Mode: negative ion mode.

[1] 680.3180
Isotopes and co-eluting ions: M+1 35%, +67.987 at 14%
68.9949 97
112.9860 999 C2H2NaO4-
Best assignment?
Tentative composition C32H52NNaO11P-. Another ion of the same compound would help confirm this. (p = 0.52). Eluted at 252 s. Energy setting: 28.

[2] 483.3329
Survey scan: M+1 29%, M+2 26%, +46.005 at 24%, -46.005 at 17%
57.0348 297 C3H5O-
59.0141 999 C2H3O2-
81.0800 146
87.0088 249 C3H3O3-
97.0665 169 C6H9O-
99.0454 179 C5H7O2-
112.9856 313
255.1964 229 C15H27O3-
295.2263 154
297.2451 227 C18H33O3- (C9H14O4 lost)
300.9605 345
421.3640 166
423.3136 166 C25H43O5- (C2H4O2 lost)
465.3611 165
Best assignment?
Tentative composition C27H47O7-. (p = 0.85). Eluted at 237 s. Energy setting: 28.

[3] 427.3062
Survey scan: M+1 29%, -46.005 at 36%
57.0347 188 C3H5O-
59.0141 999 C2H3O2-
83.0503 274 C5H7O-
87.0088 351 C3H3O3-
95.0174 200
109.0664 280 C7H9O-
111.0817 440 C7H11O-
112.9861 426
255.1969 636 C15H27O3- (C9H16O3 lost)
297.2438 403 C18H33O3- (C6H10O3 lost)
300.9582 327
323.2953 297 C21H39O2- (C3H4O4 lost)
337.2720 228
367.2856 872 C22H39O4- (C2H4O2 lost)
Identity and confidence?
Composition C24H43O6-; not identified further. This scan alone may not settle the call. (p = 0.92). Eluted at 257 s. Energy setting: 28.

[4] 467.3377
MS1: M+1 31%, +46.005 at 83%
57.0348 83 C3H5O-
59.0141 61 C2H3O2-
68.9948 68
87.0087 78 C3H3O3-
112.9859 123
300.9476 63
340.7791 50
405.3384 80 C26H45O3- (CH2O3 lost)
409.2953 104 C24H41O5- (C3H6O lost)
421.3290 55
423.3472 147 C26H47O4- (CO2 lost)
449.3266 94 C27H45O5- (H2O lost)
467.3388 999 precursor
Identity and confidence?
Tentative composition C27H47O6-. (p = 0.86). Eluted at 240 s. Energy setting: 28.

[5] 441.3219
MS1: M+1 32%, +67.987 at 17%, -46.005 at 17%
57.0347 93 C3H5O-
59.0143 188 C2H3O2-
87.0091 103 C3H3O3-
99.9268 67
112.9856 140
269.2118 75 C16H29O3- (C9H16O3 lost)
300.9684 320
311.2589 109 C19H35O3- (C6H10O3 lost)
423.3122 167 C25H43O5- (H2O lost)
441.3224 999 precursor
Annotation?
Tentative composition C25H45O6-. This scan alone may not settle the call. (p = 0.73). Eluted at 238 s. Energy setting: 28.

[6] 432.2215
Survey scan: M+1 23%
61.9881 74
79.9571 444
94.1240 42
112.9859 73 C2H2NaO4-
124.0077 498 C2H6NO3S-
150.9946 100
157.1215 40
243.0564 137 C10H13NO4S-•
300.9543 62
331.8293 48
432.2209 999 precursor
Identity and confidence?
Tentative composition C22H35NNaO4S-. Another ion of the same compound would help confirm this. (p = 0.77). Eluted at 245 s. Energy setting: 28.

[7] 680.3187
61.9883 318
68.9949 211
75.9264 75
99.0449 105 C5H7O2-
100.9342 87
112.9860 999 C2H2NaO4-
115.9209 110
158.9764 89
211.1626 72
238.8087 75
300.9487 148
300.9858 140
397.9048 75
633.1851 70
Which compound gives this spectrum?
Tentative composition C32H52NNaO11P-. Another ion of the same compound would help confirm this. (p = 0.87). Eluted at 243 s. Energy setting: 28.

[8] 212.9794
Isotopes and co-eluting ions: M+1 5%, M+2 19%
151.1134 52
168.9897 999 C3F7- (CO2 lost)
169.0873 61
169.1231 69
Identity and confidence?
[M-H]- of C4HF7O2; probably PFBA, O=C(O)C(F)(F)C(F)(F)C(F)(F)F or a near isomer. Class: Alkyl halides. (p = 0.85). Eluted at 245 s. Energy setting: 28.
Candidates for C4HF7O2 [M-H]-, with the chance of each: PFBA, O=C(O)C(F)(F)C(F)(F)C(F)(F)F 0.49 | none of these 0.51

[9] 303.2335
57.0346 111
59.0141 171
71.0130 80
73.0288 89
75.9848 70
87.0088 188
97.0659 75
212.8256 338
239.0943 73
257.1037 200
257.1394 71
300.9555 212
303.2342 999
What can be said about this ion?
Composition C20H31O2-; not identified further. This scan alone may not settle the call. The spectrum may be mixed. Eluted at 245 s. Energy setting: 28.

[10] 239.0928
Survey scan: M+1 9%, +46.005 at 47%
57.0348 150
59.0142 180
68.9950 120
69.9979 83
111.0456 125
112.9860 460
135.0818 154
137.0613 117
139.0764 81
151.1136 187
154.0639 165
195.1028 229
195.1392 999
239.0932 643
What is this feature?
Composition C12H15O5-; not identified further. Eluted at 262 s. Energy setting: 28.

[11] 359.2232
57.0349 559 C3H5O-
59.0141 999 C2H3O2-
68.9947 300
73.0289 395 C3H5O2-
87.0088 728 C3H3O3-
88.9188 224
97.0666 360 C6H9O-
112.9858 550
313.1660 623
Best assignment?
Composition C22H31O4-; not identified further. This scan alone may not settle the call. (p = 0.94) The spectrum may be mixed. Eluted at 244 s. Energy setting: 28.

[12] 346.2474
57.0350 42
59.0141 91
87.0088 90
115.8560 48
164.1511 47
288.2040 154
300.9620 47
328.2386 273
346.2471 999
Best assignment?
Low-mass fragments fit 87.0088 C3H3O3-, 59.0141 C2H3O2-, 57.0350 C3H5O-. No confident formula. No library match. Eluted at 247 s. Energy setting: 28.

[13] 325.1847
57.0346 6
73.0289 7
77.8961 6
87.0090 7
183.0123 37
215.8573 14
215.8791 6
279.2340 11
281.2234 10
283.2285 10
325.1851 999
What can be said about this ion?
Tentative composition C18H29O3S-. The spectrum may be mixed. Eluted at 246 s. Energy setting: 28.

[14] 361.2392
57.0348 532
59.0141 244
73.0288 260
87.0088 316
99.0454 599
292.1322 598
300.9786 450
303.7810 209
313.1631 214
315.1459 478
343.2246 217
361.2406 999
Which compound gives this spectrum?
Composition C22H33O4-; not identified further. The spectrum may be mixed. Eluted at 242 s. Energy setting: 28.

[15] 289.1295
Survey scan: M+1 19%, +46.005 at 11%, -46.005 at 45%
57.0348 356 C3H5O-
58.0060 192
59.0141 461 C2H3O2-
71.0128 225
73.0287 172 C3H5O2-
87.0087 565 C3H3O3-
97.0296 189 C5H5O2- (C8H16O5 lost)
97.0660 282 C6H9O- (C7H12O6 lost)
99.0457 361 C5H7O2- (C8H14O5 lost)
112.9857 327
185.0807 192
248.0533 164
261.1631 159
289.1293 999 precursor
Annotation?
Tentative composition C13H21O7-. (p = 0.73). Eluted at 238 s. Energy setting: 28.

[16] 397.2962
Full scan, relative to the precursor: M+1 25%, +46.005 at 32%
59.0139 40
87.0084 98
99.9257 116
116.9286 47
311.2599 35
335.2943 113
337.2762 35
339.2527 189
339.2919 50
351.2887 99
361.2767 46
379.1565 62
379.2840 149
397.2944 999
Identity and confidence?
Composition C23H41O5-; not identified further. This scan alone may not settle the call. Eluted at 240 s. Energy setting: 28.

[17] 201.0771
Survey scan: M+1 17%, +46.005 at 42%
57.0348 154 C3H5O- (C6H8O4 lost)
59.0141 297 C2H3O2- (C7H10O3 lost)
68.0066 78
73.0289 111 C3H5O2- (C6H8O3 lost)
87.0089 999 C3H3O3- (C6H10O2 lost)
99.0451 156 C5H7O2- (C4H6O3 lost)
103.0041 130 C3H3O4- (C6H10O lost)
113.0609 248 C6H9O2- (C3H4O3 lost)
116.9286 163
139.1135 576
143.0344 93 C6H7O4- (C3H6O lost)
157.0871 211 C8H13O3- (CO2 lost)
183.1024 149
201.0773 648 precursor
Which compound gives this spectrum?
Tentative composition C9H13O5-. (p = 0.85). Eluted at 241 s. Energy setting: 28.

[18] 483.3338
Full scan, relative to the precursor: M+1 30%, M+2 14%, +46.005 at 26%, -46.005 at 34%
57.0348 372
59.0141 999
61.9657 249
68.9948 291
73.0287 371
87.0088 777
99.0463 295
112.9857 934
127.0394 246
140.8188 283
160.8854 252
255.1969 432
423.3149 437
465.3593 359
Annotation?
Tentative composition C27H47O7-. This scan alone may not settle the call. Eluted at 248 s. Energy setting: 28.

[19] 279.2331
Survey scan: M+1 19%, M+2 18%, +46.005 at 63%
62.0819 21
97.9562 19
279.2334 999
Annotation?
Tentative composition C18H31O2-. This scan alone may not settle the call. Eluted at 255 s. Energy setting: 28.

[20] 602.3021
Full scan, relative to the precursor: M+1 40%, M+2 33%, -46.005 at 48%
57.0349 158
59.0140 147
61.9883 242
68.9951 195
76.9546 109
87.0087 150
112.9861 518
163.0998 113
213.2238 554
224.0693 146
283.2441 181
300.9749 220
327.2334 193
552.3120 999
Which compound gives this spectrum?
Tentative composition C30H50ClNO7P-. This scan alone may not settle the call. Eluted at 253 s. Energy setting: 28.

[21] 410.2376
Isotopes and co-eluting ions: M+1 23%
79.9569 52
80.9649 10 HO3S-
106.9812 10 C2H3O3S-
111.8689 9
124.0076 26 C2H6NO3S-
165.9392 10
300.9654 21
366.3066 13
410.2380 999 precursor
Best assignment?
A weak lead: FA 20:4 amide of taurine, C22H37NO4S, [M-H]-. (p = 0.62). Eluted at 245 s. Energy setting: 28.

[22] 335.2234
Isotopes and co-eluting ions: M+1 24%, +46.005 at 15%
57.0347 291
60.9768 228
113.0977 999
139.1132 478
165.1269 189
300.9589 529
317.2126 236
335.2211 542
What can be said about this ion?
Neutral losses: H2O to 317.2126. Low-mass fragments fit 139.1132 C9H15O-, 113.0977 C7H13O-, 57.0347 C3H5O-. No confident formula. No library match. Eluted at 238 s. Energy setting: 28.

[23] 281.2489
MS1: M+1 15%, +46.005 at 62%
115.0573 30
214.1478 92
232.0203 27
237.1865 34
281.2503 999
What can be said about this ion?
Composition C18H33O2-; not identified further. Eluted at 239 s. Energy setting: 28.

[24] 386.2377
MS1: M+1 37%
79.9570 33
80.9648 9 HO3S-
87.0089 8 C3H3O3-
104.8800 6
106.9812 17 C2H3O3S-
112.9859 12
113.0611 6 C6H9O2-
120.9050 6
124.0076 11 C2H6NO3S-
219.1651 5
300.9626 10
386.2380 999 precursor
Which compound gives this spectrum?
A weak lead: FA 18:2 amide of taurine, C20H37NO4S, [M-H]-. (p = 0.57). Eluted at 239 s. Energy setting: 28.

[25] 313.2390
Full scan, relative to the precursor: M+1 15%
57.0346 47 C3H5O-
59.0140 138 C2H3O2-
73.0286 40
75.0081 123 C2H3O3-
87.0086 104 C3H3O3-
112.9866 34
251.2351 45
253.1808 54 C15H25O3- (C3H8O lost)
255.1975 72 C15H27O3- (C3H6O lost)
255.2315 43
267.2335 118 C17H31O2- (CH2O2 lost)
295.2288 279 C18H31O3- (H2O lost)
300.9754 39
313.2390 999 precursor
What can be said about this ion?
Tentative composition C18H33O4-. (p = 0.83). Eluted at 258 s. Energy setting: 28.

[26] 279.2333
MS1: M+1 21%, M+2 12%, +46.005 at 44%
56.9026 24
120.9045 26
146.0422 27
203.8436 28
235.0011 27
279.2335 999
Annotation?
Tentative composition C18H31O2-. Eluted at 241 s. Energy setting: 28.

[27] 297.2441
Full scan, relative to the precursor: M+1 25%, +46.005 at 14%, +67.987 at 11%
59.0141 18 C2H3O2-
214.0234 19
225.0326 5
235.2062 7 C16H27O- (C2H6O2 lost)
251.2379 6 C17H31O- (CH2O2 lost)
253.2170 10 C16H29O2- (C2H4O lost)
253.2532 10 C17H33O- (CO2 lost)
279.2324 18 C18H31O2- (H2O lost)
297.2443 999 precursor
What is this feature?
Composition C18H33O3-; not identified further. (p = 0.99). Eluted at 248 s. Energy setting: 28.

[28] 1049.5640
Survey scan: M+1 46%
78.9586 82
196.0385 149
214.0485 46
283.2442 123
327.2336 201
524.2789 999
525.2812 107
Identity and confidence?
Tentative composition C54H87N2O14P2-. Some main peaks are unassigned, so the spectrum may be mixed. Eluted at 256 s. Energy setting: 28.

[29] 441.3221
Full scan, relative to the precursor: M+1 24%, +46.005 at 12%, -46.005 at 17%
57.0348 75 C3H5O-
59.0140 204 C2H3O2-
73.0287 80 C3H5O2-
87.0089 57 C3H3O3-
99.9260 57
112.9858 139
213.7531 107
300.9673 113
311.2578 55
355.2851 117 C21H39O4- (C4H6O2 lost)
379.3230 85 C24H43O3- (CH2O3 lost)
416.1044 51
423.3112 78 C25H43O5- (H2O lost)
441.3211 999 precursor
Identity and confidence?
Composition C25H45O6-; not identified further. This scan alone may not settle the call. (p = 0.96). Eluted at 248 s. Energy setting: 28.

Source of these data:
Sample origin: Mus musculus
MS platform: Thermo Q Exactive HF hybrid Orbitrap
Preparation in this study: Liver homogenised in PBS, SPLASH internal standards, Bligh-Dyer extraction, resuspended in methanol:chloroform 9:1; Vanquish UHPLC with Q Exactive HF, data-dependent acquisition, positive and negative ESI.
Sample: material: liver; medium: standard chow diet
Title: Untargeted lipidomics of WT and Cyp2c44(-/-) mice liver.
